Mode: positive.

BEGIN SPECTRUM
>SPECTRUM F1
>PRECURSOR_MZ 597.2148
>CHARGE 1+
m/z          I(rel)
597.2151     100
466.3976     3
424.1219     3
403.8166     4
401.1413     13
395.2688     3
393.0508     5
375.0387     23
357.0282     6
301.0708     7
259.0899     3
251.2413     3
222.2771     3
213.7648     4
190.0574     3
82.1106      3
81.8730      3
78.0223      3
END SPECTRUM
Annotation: Ion formula probably C28H37O14+. A better scan would help confirm this. Observed at 301 s.

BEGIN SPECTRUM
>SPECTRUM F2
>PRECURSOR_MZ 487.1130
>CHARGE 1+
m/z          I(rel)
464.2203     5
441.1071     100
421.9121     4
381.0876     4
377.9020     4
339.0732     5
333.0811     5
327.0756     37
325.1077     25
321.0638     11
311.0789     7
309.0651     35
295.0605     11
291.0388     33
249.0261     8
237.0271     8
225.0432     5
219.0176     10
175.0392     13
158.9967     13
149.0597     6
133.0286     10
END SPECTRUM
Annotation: Precursor loses CH2O2 to 441.1071. Formula candidates: C18H23N4O10S+, score 0.32. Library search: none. Observed at 247 s.

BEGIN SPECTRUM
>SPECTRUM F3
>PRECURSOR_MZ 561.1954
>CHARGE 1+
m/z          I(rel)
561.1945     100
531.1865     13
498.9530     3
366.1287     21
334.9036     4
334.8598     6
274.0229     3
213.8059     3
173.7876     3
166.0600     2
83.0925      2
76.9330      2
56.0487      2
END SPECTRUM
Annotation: Ion C26H34NaO12+, likely [M+Na]+ of C26H34O12; structure open. A better scan would help confirm this. Confidence 0.88. Observed at 268 s.
Structure candidates for C26H34O12 [M+Na]+, most likely first: COc1cc(C(=O)C(CO)Oc2ccc(CCCOC3OC(CO)C(O)C(O)C3O)cc2OC)ccc1O (in silico): 11%; other: 89%
Peak formulas, by exact mass: 366.1287: C16H23NaO8+•; 531.1865: C25H32NaO11+ (CH2O lost); 561.1945: C26H34NaO12+ (precursor)

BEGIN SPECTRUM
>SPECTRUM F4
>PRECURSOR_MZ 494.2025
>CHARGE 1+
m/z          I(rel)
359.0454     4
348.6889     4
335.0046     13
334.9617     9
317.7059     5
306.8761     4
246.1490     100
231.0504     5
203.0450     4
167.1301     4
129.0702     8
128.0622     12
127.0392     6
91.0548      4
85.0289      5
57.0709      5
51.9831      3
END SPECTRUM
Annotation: Ion formula probably C24H32NO10+. This ion alone may not settle the call. Confidence 0.66. Observed at 339 s.
Peak formulas, by exact mass: 57.0709: C4H9+; 85.0289: C4H5O2+; 127.0392: C6H7O3+; 128.0622: C10H8+•; 129.0702: C10H9+; 231.0504: C9H11O7+; 246.1490: C15H20NO2+

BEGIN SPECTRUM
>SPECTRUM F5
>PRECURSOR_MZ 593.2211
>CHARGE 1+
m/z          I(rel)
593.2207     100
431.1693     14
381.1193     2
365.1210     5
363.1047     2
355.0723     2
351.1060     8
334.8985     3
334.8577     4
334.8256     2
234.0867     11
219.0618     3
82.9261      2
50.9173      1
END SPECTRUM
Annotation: Tentatively COc1cc(C(O)C(CO)Oc2c(OC)cc(CCCO)cc2OC)ccc1OC1OC(CO)C(O)C(O)C1O or a related isomer (C27H38O13, [M+Na]+). Class: Lignan glycosides. Confidence 0.52. Observed at 248 s.
Structure candidates for C27H38O13 [M+Na]+, most likely first: COc1cc(C(O)C(CO)Oc2c(OC)cc(CCCO)cc2OC)ccc1OC1OC(CO)C(O)C(O)C1O: 43%; other: 57%
Peak formulas, by exact mass: 234.0867: C11H15NaO4+•; 363.1047: C16H20NaO8+; 365.1210: C16H22NaO8+; 381.1193: C18H21O9+; 593.2207: C27H38NaO13+ (precursor)

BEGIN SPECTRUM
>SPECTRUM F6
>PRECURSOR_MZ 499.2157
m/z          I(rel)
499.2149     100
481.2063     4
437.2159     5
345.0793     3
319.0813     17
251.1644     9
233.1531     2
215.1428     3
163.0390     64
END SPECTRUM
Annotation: Ion C22H36NaO11+, likely [M+Na]+ of C22H36O11; structure open. A better scan would help confirm this. Confidence 0.91. Observed at 284 s.
Structure candidates for C22H36O11 [M+Na]+, most likely first: C=CC(C)(CCC=C(C)CO)OC1OC(COC(=O)CC(C)(O)CC(=O)O)C(O)C(O)C1O (in silico): 12%; other: 88%
Peak formulas, by exact mass: 163.0390: C9H7O3+; 215.1428: C15H19O+; 251.1644: C15H23O3+; 345.0793: C12H18NaO10+; 437.2159: C21H34NaO8+ (CH2O3 lost); 481.2063: C22H34NaO10+ (H2O lost); 499.2149: C22H36NaO11+ (precursor)

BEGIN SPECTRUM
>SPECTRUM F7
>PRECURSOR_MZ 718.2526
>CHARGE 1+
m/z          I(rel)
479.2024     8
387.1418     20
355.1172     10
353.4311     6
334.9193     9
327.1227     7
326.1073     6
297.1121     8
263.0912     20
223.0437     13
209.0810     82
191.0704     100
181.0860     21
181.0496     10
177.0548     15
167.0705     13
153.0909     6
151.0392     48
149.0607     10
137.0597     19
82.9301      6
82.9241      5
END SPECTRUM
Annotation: Ion formula probably C29H45NNaO18+. This ion alone may not settle the call. Confidence 0.84. Observed at 294 s.
Peak formulas, by exact mass: 137.0597: C8H9O2+; 149.0607: C9H9O2+; 151.0392: C8H7O3+; 153.0909: C9H13O2+; 167.0705: C9H11O3+; 177.0548: C10H9O3+; 181.0496: C9H9O4+; 181.0860: C10H13O3+; 191.0704: C11H11O3+; 209.0810: C11H13O4+; 223.0437: C5H12NaO8+; 263.0912: C14H15O5+; 297.1121: C18H17O4+; 327.1227: C19H19O5+; 387.1418: C19H24NaO7+

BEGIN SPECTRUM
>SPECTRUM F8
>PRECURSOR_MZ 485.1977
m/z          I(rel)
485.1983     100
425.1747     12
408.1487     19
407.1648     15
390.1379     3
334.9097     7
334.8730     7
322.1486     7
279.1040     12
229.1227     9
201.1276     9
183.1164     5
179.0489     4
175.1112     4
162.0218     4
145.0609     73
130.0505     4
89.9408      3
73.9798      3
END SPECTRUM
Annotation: Ion formula probably C21H34NaO11+. A better scan would help confirm this. Observed at 247 s.

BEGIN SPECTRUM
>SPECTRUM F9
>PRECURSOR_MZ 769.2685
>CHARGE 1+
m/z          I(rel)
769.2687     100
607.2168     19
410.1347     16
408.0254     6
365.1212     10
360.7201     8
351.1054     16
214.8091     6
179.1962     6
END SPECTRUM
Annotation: Tentatively COc1cc(C2OC(c3cc(OC)c(OC(CO)C(O)c4ccc(OC5OC(CO)C(O)C(O)C5O)c(OC)c4)c(OC)c3)C3COCC23)ccc1O or a related isomer (C37H46O16, [M+Na]+). Confidence 0.51. Observed at 306 s.
Peak formulas, by exact mass: 351.1054: C15H20NaO8+; 365.1212: C16H22NaO8+; 769.2687: C37H46NaO16+ (precursor)

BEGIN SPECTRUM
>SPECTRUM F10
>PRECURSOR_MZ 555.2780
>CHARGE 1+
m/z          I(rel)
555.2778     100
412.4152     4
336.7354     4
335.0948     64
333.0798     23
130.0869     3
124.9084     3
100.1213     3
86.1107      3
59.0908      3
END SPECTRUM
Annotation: Ion C26H44NaO11+, likely [M+Na]+ of C26H44O11; structure open. Confidence 0.85. Observed at 317 s.
Peak formulas, by exact mass: 333.0798: C11H18NaO10+; 335.0948: C11H20NaO10+; 555.2778: C26H44NaO11+ (precursor)

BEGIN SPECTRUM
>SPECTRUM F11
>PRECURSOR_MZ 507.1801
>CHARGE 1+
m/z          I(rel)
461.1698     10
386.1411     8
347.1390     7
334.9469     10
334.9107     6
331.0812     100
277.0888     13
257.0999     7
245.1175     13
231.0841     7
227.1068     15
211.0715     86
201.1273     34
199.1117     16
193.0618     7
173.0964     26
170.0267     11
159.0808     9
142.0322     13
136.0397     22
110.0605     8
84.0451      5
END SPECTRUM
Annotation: Low-mass fragments fit 110.0605 C6H8NO+, 84.0451 C4H6NO+. Formula candidates: C24H31N2O8S+, score 0.15. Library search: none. Observed at 308 s.

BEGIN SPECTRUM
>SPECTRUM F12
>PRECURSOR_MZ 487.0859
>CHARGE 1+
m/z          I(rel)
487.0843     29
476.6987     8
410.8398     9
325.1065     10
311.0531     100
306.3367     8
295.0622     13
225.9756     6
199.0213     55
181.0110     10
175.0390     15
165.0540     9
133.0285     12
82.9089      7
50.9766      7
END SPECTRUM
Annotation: Likely eriodictoyl-7-O-beta-D-glucopyranosiduronic acid, O=C1CC(c2ccc(O)c(O)c2)Oc2cc(OC3OC(C(=O)O)C(O)C(O)C3O)cc(O)c21 or a close isomer (C21H20O12, [M+Na]+). Confidence 0.82. Observed at 278 s.
Structure candidates for C21H20O12 [M+Na]+, most likely first: eriodictoyl-7-O-beta-D-glucopyranosiduronic acid, O=C1CC(c2ccc(O)c(O)c2)Oc2cc(OC3OC(C(=O)O)C(O)C(O)C3O)cc(O)c21: 36%; O=C1c2c(O)cc(O)cc2OC(c2ccc(O)cc2)C1OC1OC(C(=O)O)C(O)C(O)C1O: 14%; other: 50%
Peak formulas, by exact mass: 133.0285: C8H5O2+; 165.0540: C9H9O3+; 175.0390: C10H7O3+; 181.0110: C6H6NaO5+; 199.0213: C6H8NaO6+; 311.0531: C15H12NaO6+; 487.0843: C21H20NaO12+ (precursor)

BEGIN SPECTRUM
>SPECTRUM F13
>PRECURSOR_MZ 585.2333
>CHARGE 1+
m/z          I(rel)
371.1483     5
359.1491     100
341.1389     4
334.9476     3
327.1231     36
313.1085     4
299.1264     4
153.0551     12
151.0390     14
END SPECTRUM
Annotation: Ion C31H37O11+, likely [M+H]+ of C31H36O11; structure open. Confidence 0.78. Observed at 295 s.
Peak formulas, by exact mass: 151.0390: C8H7O3+; 153.0551: C8H9O3+; 313.1085: C18H17O5+; 327.1231: C19H19O5+; 359.1491: C20H23O6+; 371.1483: C21H23O6+

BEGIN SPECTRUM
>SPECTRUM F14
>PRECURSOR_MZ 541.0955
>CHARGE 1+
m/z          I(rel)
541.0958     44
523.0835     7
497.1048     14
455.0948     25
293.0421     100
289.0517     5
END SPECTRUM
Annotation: Likely O=C(O)CC(=O)OCC1OC(Oc2cc(O)c3c(=O)cc(-c4ccc(O)cc4)oc3c2)C(O)C(O)C1O or a close isomer (C24H22O13, [M+Na]+). Confidence 0.83. Observed at 310 s.
Structure candidates for C24H22O13 [M+Na]+, most likely first: O=C(O)CC(=O)OCC1OC(Oc2cc(O)c3c(=O)cc(-c4ccc(O)cc4)oc3c2)C(O)C(O)C1O: 16%; Malonylgenistin, O=C(O)CC(=O)OCC1OC(Oc2cc(O)c3c(=O)c(-c4ccc(O)cc4)coc3c2)C(O)C(O)C1O: 6%; other: 78%
Peak formulas, by exact mass: 293.0421: C15H10NaO5+; 455.0948: C21H20NaO10+ (C3H2O3 lost); 497.1048: C23H22NaO11+ (CO2 lost); 523.0835: C24H20NaO12+ (H2O lost); 541.0958: C24H22NaO13+ (precursor)

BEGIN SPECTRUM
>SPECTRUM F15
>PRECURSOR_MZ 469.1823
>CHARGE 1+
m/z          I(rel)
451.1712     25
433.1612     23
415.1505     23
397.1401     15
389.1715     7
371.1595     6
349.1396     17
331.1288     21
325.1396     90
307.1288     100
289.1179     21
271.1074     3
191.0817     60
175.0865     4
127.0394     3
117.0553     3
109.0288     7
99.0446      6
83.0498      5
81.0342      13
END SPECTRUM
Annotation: Ion formula probably C21H29N2O10+. Confidence 0.85. Observed at 266 s.
Peak formulas, by exact mass: 81.0342: C5H5O+; 83.0498: C5H7O+; 99.0446: C5H7O2+; 109.0288: C6H5O2+; 191.0817: C10H11N2O2+; 289.1179: C15H17N2O4+; 307.1288: C15H19N2O5+; 325.1396: C15H21N2O6+; 331.1288: C17H19N2O5+; 349.1396: C17H21N2O6+; 371.1595: C20H23N2O5+ (CH6O5 lost); 389.1715: C20H25N2O6+ (CH4O4 lost); 397.1401: C21H21N2O6+ (H8O4 lost); 415.1505: C21H23N2O7+ (3 H2O lost); 433.1612: C21H25N2O8+ (2 H2O lost); 451.1712: C21H27N2O9+ (H2O lost)

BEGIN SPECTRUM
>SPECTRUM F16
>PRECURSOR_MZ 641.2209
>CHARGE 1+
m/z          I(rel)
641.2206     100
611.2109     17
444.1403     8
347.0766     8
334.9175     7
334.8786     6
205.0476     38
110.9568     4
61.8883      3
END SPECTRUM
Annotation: Ion C31H38NaO13+, likely [M+Na]+ of C31H38O13; structure open. Confidence 0.75. Observed at 265 s.
Peak formulas, by exact mass: 205.0476: C9H10NaO4+; 347.0766: C17H15O8+; 611.2109: C30H36NaO12+ (CH2O lost); 641.2206: C31H38NaO13+ (precursor)

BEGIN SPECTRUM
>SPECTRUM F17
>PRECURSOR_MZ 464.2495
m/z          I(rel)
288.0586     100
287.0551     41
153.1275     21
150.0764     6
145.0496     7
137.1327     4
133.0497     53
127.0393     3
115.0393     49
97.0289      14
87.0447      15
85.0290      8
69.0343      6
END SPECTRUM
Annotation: Composition C21H38NO10+; not identified further. Class: Prenol lipids. Confidence 1.00. Observed at 304 s.
Peak formulas, by exact mass: 69.0343: C4H5O+; 85.0290: C4H5O2+; 87.0447: C4H7O2+; 97.0289: C5H5O2+; 115.0393: C5H7O3+; 133.0497: C5H9O4+; 137.1327: C10H17+; 145.0496: C6H9O4+; 150.0764: C5H12NO4+; 153.1275: C10H17O+

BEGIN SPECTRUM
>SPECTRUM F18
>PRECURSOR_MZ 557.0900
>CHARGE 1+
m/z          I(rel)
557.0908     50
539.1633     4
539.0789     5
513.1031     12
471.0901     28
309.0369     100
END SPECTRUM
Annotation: Likely Luteolin 7-O-(6''-malonylglucoside), O=C(O)CC(=O)OCC1OC(Oc2cc(O)c3c(=O)cc(-c4ccc(O)c(O)c4)oc3c2)C(O)C(O)C1O or a close isomer (C24H22O14, [M+Na]+). Confidence 0.84. Observed at 292 s.
Structure candidates for C24H22O14 [M+Na]+, most likely first: Luteolin 7-O-(6''-malonylglucoside), O=C(O)CC(=O)OCC1OC(Oc2cc(O)c3c(=O)cc(-c4ccc(O)c(O)c4)oc3c2)C(O)C(O)C1O: 19%; other: 81%
Peak formulas, by exact mass: 309.0369: C15H10NaO6+; 471.0901: C21H20NaO11+ (C3H2O3 lost); 513.1031: C23H22NaO12+ (CO2 lost); 539.0789: C24H20NaO13+ (H2O lost); 557.0908: C24H22NaO14+ (precursor)

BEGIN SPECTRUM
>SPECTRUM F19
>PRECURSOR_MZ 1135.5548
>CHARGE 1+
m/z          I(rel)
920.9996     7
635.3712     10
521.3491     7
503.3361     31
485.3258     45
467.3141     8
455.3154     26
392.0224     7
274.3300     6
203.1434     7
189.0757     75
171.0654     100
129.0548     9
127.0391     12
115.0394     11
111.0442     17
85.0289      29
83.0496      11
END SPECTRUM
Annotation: Tentatively CC(=O)OC1C(O)C(OC2C(OC(=O)C34CCC(C)(C)CC3C3=CCC5C6(C)CC(O)C(OC7OC(CO)C(O)C(O)C7O)C(CO)(CO)C6CCC5(C)C3(C)CC4O)OCC(O)C2O)OC(C)C1OC1OCC(O)C(O)C1O or a related isomer (C54H86O25, [M+H]+). Class: Prenol lipids. Confidence 0.52. Observed at 323 s.
Peak formulas, by exact mass: 83.0496: C5H7O+; 85.0289: C4H5O2+; 111.0442: C6H7O2+; 115.0394: C5H7O3+; 127.0391: C6H7O3+; 129.0548: C6H9O3+; 171.0654: C8H11O4+; 189.0757: C8H13O5+; 203.1434: C14H19O+; 455.3154: C29H43O4+; 467.3141: C30H43O4+; 485.3258: C30H45O5+; 503.3361: C30H47O6+

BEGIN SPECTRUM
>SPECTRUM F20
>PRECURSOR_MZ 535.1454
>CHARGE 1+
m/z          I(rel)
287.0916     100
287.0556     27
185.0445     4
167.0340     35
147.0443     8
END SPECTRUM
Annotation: Tentatively Parthenosin, CCCCOC(=O)C1OC(Oc2c(-c3ccc(O)c(O)c3)oc3cc(O)cc(O)c3c2=O)C(O)C(O)C1O or a related isomer (C25H26O13, [M+H]+). A better scan would help confirm this. Confidence 0.53. Observed at 339 s.
Structure candidates for C25H26O13 [M+H]+, most likely first: Parthenosin, CCCCOC(=O)C1OC(Oc2c(-c3ccc(O)c(O)c3)oc3cc(O)cc(O)c3c2=O)C(O)C(O)C1O: 53%; CCCCOC1OC(C(=O)Oc2c(-c3ccc(O)c(O)c3)oc3cc(O)cc(O)c3c2=O)C(O)C(O)C1O: 5%; other: 42%
Peak formulas, by exact mass: 147.0443: C9H7O2+; 167.0340: C8H7O4+; 185.0445: C8H9O5+; 287.0556: C15H11O6+; 287.0916: C16H15O5+

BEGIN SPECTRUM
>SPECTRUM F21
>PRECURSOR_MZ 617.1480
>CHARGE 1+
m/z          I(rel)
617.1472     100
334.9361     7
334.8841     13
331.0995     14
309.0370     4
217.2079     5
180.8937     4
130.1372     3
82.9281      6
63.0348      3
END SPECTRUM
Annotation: Tentatively kaempferol-3-O-rutinoside, CC1OC(OCC2OC(Oc3c(-c4ccc(O)cc4)oc4cc(O)cc(O)c4c3=O)C(O)C(O)C2O)C(O)C(O)C1O or a related isomer (C27H30O15, [M+Na]+). Observed at 261 s.

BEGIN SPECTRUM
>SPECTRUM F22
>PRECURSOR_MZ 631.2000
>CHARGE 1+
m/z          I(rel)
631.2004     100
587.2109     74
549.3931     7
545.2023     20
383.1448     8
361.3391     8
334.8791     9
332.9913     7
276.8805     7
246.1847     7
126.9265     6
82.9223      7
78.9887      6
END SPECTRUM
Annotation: Precursor loses CO2 to 587.2109, C3H2O3 to 545.2023. No formula scored well. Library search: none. Observed at 299 s.

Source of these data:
Organism or sample type: Chrysanthemum
Acquired on: Orbitrap Fusion
Run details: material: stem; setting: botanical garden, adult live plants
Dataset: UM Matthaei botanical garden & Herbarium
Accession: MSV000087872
